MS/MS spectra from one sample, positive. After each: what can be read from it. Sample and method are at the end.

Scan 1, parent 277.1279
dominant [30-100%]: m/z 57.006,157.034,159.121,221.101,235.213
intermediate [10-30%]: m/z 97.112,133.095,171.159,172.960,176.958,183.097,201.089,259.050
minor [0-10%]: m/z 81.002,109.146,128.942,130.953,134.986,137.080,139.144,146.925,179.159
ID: Ion formula probably C12H21O7+. A better scan would help confirm this. Some main peaks are unassigned, so the spectrum may be mixed. RT 4.3 min.

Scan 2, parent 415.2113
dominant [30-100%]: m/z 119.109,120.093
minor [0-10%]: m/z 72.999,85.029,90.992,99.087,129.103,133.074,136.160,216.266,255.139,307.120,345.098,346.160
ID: Ion formula probably C24H31O6+. A better scan would help confirm this. Some main peaks are unassigned, so the spectrum may be mixed. RT 4.3 min.

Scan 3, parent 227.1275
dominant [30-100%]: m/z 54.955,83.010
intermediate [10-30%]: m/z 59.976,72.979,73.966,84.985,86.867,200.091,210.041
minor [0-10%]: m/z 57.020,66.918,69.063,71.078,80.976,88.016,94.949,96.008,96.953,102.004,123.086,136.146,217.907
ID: Ion formula probably C12H19O4+. A better scan would help confirm this. Some main peaks are unassigned, so the spectrum may be mixed. RT 4.3 min.

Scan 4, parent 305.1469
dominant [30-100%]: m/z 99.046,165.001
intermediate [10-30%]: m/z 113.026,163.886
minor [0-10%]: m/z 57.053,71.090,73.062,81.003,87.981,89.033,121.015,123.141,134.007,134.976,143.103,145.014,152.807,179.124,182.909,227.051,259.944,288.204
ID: Ion formula probably C14H22N2NaO4+. This ion alone may not settle the call. Some main peaks are unassigned, so the spectrum may be mixed. RT 4.3 min.

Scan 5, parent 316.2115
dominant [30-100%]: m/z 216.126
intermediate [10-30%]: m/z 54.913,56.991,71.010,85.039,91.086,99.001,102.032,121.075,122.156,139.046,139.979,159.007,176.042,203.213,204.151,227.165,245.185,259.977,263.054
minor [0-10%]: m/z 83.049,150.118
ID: Unassigned. RT 4.3 min.

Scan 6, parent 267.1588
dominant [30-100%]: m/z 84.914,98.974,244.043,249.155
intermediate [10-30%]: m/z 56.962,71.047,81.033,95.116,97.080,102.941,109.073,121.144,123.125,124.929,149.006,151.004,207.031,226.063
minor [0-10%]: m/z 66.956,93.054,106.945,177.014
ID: Unassigned. RT 4.3 min.

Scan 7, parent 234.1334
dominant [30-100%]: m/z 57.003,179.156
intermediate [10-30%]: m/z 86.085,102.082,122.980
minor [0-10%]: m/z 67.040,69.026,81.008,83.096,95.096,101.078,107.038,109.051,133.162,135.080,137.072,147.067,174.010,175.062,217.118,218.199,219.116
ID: Ion formula probably C10H20NO5+. A better scan would help confirm this. Some main peaks are unassigned, so the spectrum may be mixed. RT 4.3 min.

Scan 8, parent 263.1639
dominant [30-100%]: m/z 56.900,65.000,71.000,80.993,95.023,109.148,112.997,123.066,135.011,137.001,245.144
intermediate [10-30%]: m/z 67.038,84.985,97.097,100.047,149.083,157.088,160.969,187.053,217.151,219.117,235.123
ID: Not annotated. RT 4.3 min.

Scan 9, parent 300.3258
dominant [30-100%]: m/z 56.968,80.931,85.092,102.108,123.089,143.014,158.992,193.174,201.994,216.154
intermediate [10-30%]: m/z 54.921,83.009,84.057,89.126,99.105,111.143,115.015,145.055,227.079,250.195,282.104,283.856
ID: Unassigned. RT 4.3 min.

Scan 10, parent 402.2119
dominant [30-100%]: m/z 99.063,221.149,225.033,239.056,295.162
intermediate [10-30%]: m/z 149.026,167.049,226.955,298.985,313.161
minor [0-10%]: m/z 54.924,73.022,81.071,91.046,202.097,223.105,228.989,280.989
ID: Likely siloxane background ion. A better scan would help confirm this. RT 4.3 min.

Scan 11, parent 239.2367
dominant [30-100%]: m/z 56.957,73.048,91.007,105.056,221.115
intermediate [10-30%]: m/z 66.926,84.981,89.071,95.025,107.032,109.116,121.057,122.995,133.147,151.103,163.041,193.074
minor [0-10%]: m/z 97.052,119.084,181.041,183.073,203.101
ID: Not annotated. RT 4.3 min.

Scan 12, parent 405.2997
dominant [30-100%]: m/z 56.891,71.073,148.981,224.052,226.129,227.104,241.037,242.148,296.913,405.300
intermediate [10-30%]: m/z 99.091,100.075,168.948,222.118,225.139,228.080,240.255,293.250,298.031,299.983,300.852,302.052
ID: No annotation. RT 4.3 min.

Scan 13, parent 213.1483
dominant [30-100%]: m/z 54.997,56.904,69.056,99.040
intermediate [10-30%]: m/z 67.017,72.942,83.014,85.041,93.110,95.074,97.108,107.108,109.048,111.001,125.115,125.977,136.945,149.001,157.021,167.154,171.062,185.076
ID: Unassigned. RT 4.3 min.

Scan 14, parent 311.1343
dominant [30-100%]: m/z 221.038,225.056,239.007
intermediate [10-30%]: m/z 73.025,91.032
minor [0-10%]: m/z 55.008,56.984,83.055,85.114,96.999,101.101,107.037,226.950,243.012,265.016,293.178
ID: Likely siloxane background ion. A better scan would help confirm this. RT 4.4 min.

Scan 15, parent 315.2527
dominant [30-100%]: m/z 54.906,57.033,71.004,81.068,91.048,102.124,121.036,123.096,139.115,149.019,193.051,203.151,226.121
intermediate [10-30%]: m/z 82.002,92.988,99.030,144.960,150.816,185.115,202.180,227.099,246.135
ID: Ion formula probably C18H35O4+. The call may need more than this one scan. Some main peaks are unassigned, so the spectrum may be mixed. RT 4.4 min.

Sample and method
Source: Homo sapiens
MS platform: Orbitrap Eclipse
Study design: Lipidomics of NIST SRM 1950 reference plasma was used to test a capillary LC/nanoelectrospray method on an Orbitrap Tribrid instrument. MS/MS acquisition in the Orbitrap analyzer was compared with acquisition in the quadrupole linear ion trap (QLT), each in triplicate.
Method: MS/MS in quadrupole linear ion trap
Material: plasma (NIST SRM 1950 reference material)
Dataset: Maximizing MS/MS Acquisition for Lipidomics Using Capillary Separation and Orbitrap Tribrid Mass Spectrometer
Keywords: lipidomics, nanoLC, tribrid instrument
